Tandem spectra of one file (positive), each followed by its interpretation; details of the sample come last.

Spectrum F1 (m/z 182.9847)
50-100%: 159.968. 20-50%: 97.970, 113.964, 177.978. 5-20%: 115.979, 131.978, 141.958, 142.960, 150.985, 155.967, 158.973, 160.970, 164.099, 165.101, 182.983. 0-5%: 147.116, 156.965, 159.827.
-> Likely inorganic or metal-containing ion. Observed at 432 s.

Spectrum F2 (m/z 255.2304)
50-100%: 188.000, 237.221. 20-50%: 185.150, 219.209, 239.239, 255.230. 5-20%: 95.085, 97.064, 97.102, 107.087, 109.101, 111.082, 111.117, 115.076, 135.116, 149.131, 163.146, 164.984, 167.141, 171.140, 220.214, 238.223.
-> Composition C16H31O2+; not identified further. Observed at 433 s.

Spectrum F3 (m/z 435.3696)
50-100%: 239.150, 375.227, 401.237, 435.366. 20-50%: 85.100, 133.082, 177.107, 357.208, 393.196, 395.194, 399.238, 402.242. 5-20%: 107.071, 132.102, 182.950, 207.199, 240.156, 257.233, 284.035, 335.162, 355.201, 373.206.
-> Tentative composition C24H51O6+. This scan alone may not settle the call. Some main peaks are unassigned, so the spectrum may be mixed. Observed at 446 s.

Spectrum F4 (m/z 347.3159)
50-100%: 151.095 [C6H15O4+]. 20-50%: 89.060, 133.085, 347.312 [C20H43O4+ precursor]. 5-20%: 152.094, 285.277 [C18H37O2+]. 0-5%: 97.095, 99.112, 107.071 [C4H11O3+], 113.132, 117.088, 127.146, 134.086, 141.166, 188.078, 197.229, 232.094, 260.103, 271.260, 303.291, 318.272, 327.263.
-> [M+H]+ of C20H42O4; a weak lead is 2-[2-(2-tetradecoxyethoxy)ethoxy]ethanol, CCCCCCCCCCCCCCOCCOCCOCCO or something close to it. Observed at 446 s.
Ranked candidates for C20H42O4 [M+H]+: 2-[2-(2-tetradecoxyethoxy)ethoxy]ethanol, CCCCCCCCCCCCCCOCCOCCOCCO, p=0.41; not listed, p=0.59

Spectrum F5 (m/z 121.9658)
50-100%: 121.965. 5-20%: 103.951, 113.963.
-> Likely inorganic or metal-containing ion. Observed at 442 s.

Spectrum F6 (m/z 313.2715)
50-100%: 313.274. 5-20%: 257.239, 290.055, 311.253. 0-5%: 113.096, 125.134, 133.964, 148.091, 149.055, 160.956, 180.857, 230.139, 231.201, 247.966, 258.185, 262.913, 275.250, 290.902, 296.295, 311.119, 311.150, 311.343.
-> Tentative composition C19H37O3+. This scan alone may not settle the call. Observed at 429 s.

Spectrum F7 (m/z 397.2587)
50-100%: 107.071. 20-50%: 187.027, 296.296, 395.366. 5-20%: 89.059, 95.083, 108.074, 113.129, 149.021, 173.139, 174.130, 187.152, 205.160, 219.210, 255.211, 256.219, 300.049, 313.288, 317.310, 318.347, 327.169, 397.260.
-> Tentative composition C19H41O6S+. This scan alone may not settle the call. Observed at 431 s.

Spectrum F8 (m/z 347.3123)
50-100%: 151.096 [C6H15O4+], 347.315 [C20H43O4+ precursor]. 5-20%: 89.057, 95.077, 109.106, 111.112, 112.114, 113.133 [C8H17+], 123.111, 137.135, 151.028, 151.066, 197.224, 236.253, 241.221, 242.239, 253.249, 254.262, 270.070, 271.250, 282.864, 328.291.
-> Likely formula C20H42O4 ([M+H]+, ion C20H43O4+). This scan alone may not settle the call. Observed at 448 s.
Ranked candidates for C20H42O4 [M+H]+: 2-[2-(2-tetradecoxyethoxy)ethoxy]ethanol, CCCCCCCCCCCCCCOCCOCCOCCO, p=0.31; 2-[2-(2-tetradecan-7-yloxyethoxy)ethoxy]ethanol, CCCCCCCC(CCCCCC)OCCOCCOCCO, p=0.03; 1-[2-[2-(2-hexoxyethoxy)ethoxy]ethoxy]octane, CCCCCCCCOCCOCCOCCOCCCCCC, p=0.03; 2-[2-(2-tetradecan-5-yloxyethoxy)ethoxy]ethanol, CCCCCCCCCC(CCCC)OCCOCCOCCO, p=0.03; 1-[2-[2-(2-heptoxyethoxy)ethoxy]ethoxy]heptane, CCCCCCCOCCOCCOCCOCCCCCCC, p=0.03; not listed, p=0.57

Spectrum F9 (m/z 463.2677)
50-100%: 383.311 [C21H44NaO4+]. 20-50%: 384.315, 463.268 [C21H44NaO7S+ precursor]. 5-20%: 182.950, 421.177. 0-5%: 171.134, 184.948, 385.315, 422.179, 423.174, 461.317.
-> Tentative composition C21H44NaO7S+. This scan alone may not settle the call. Observed at 435 s.
Ranked candidates for C21H44O7S [M+Na]+: 2-[2-(2-pentadecoxyethoxy)ethoxy]ethyl hydrogen sulfate, CCCCCCCCCCCCCCCOCCOCCOCCOS(=O)(=O)O, p=0.24; not listed, p=0.76

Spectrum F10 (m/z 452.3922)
50-100%: 435.371 [C24H51O6+]. 20-50%: 436.374. 5-20%: 133.089, 177.115, 239.154, 391.345, 452.397 [C24H54NO6+ precursor]. 0-5%: 89.063, 113.146, 117.090, 151.099, 195.118, 196.125, 199.107, 240.145, 285.280, 286.275, 392.355, 409.228, 412.235, 437.391, 450.344.
-> Tentative composition C24H54NO6+. Another ion of the same compound would help confirm this. Observed at 445 s.

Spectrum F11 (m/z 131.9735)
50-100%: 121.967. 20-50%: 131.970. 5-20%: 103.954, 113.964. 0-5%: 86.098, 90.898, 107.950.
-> Likely inorganic or metal-containing ion. Observed at 437 s.

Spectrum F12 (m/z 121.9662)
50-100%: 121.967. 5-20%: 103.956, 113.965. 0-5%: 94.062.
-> Likely iron adduct ion: FeC2H5NNa+. This scan alone may not settle the call. Observed at 432 s.

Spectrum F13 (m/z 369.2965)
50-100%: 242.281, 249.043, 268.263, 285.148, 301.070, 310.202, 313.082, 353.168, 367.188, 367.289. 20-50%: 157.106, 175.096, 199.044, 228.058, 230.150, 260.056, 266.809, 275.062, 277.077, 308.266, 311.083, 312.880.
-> Tentative composition C22H41O4+. This scan alone may not settle the call. Some main peaks are unassigned, so the spectrum may be mixed. Observed at 449 s.

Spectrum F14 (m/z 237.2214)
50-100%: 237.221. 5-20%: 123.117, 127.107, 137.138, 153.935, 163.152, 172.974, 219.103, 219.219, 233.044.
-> Tentative composition C16H29O+. Observed at 432 s.

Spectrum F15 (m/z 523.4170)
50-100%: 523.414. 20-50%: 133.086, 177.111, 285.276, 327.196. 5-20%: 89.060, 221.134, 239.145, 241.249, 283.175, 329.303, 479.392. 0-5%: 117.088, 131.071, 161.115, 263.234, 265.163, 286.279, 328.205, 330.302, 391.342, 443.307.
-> By mass alone: 89.060 C4H9O2+. Possible markers: 89.060 (polyethylene glycol unit). Observed at 442 s.

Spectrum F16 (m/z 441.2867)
50-100%: 361.330 [C21H45O4+]. 20-50%: 151.097 [C6H15O4+], 362.335. 5-20%: 133.089, 363.334. 0-5%: 89.063, 107.067, 141.172, 152.096, 211.239, 231.055, 255.275, 264.175, 299.292, 327.156, 439.292.
-> [M+H]+ of C21H44O7S; a weak lead is 2-[2-(2-pentadecoxyethoxy)ethoxy]ethyl hydrogen sulfate, CCCCCCCCCCCCCCCOCCOCCOCCOS(=O)(=O)O or something close to it. Class: Organic sulfuric acids and derivatives. Observed at 435 s.
Ranked candidates for C21H44O7S [M+H]+: 2-[2-(2-pentadecoxyethoxy)ethoxy]ethyl hydrogen sulfate, CCCCCCCCCCCCCCCOCCOCCOCCOS(=O)(=O)O, p=0.63; not listed, p=0.37

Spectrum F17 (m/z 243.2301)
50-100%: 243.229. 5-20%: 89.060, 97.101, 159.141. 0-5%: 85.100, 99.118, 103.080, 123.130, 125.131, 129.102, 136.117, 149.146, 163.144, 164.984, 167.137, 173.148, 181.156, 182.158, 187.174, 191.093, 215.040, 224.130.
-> By mass alone: 125.131 C9H17+, 97.101 C7H13+, 85.100 C6H13+. Observed at 442 s.

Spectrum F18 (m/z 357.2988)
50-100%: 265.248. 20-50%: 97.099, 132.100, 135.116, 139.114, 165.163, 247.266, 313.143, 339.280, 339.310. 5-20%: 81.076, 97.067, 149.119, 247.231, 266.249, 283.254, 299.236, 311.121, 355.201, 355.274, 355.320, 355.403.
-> Tentative composition C21H41O4+. Some main peaks are unassigned, so the spectrum may be mixed. Observed at 440 s.

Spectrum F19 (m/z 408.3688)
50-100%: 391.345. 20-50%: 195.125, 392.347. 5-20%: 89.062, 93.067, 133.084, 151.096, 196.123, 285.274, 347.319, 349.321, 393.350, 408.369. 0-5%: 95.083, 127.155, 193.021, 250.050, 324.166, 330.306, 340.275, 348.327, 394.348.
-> Tentative composition C22H50NO5+. Another ion of the same compound would help confirm this. Observed at 446 s.

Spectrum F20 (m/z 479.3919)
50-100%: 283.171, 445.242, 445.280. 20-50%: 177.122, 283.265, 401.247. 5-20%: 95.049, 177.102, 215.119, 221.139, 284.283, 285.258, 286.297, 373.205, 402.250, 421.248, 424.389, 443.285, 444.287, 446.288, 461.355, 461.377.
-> Tentative composition C26H55O7+. This scan alone may not settle the call. Some main peaks are unassigned, so the spectrum may be mixed. Observed at 445 s.

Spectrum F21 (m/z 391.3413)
50-100%: 195.123 [C8H19O5+], 391.338 [C22H47O5+ precursor]. 20-50%: 133.082. 5-20%: 89.060, 107.061, 113.134, 177.111, 196.127, 285.259. 0-5%: 95.083, 97.101, 111.117 [C8H15+], 115.049, 141.176, 149.027, 151.102, 178.119, 178.997, 197.221, 286.276, 347.187, 347.299.
-> Likely formula C22H46O5 ([M+H]+, ion C22H47O5+). This scan alone may not settle the call. Observed at 446 s.
Ranked candidates for C22H46O5 [M+H]+: 2-[2-[2-(2-tetradecoxyethoxy)ethoxy]ethoxy]ethanol, CCCCCCCCCCCCCCOCCOCCOCCOCCO, p=0.31; 2-[2-[2-(2-tetradecan-6-yloxyethoxy)ethoxy]ethoxy]ethanol, CCCCCCCCC(CCCCC)OCCOCCOCCOCCO, p=0.04; 2-[2-[2-(2-tetradecan-7-yloxyethoxy)ethoxy]ethoxy]ethanol, CCCCCCCC(CCCCCC)OCCOCCOCCOCCO, p=0.03; 2-[2-[2-(2-tetradecan-4-yloxyethoxy)ethoxy]ethoxy]ethanol, CCCCCCCCCCC(CCC)OCCOCCOCCOCCO, p=0.03; not listed, p=0.59

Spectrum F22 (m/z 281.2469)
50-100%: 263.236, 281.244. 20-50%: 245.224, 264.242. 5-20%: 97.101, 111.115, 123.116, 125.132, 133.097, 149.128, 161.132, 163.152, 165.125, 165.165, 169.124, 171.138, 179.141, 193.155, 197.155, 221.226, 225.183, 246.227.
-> Mass differences fit H2O to 263.236. By mass alone: 125.132 C9H17+, 123.116 C9H15+, 97.101 C7H13+. Observed at 450 s.

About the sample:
Organism: Homo sapiens
MS platform: maXis
Preparation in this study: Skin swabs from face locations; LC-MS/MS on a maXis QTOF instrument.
Treatment: Colgate facial cleanser
Time: day 14, 84 hours after use
Material: facial skin swab
Study: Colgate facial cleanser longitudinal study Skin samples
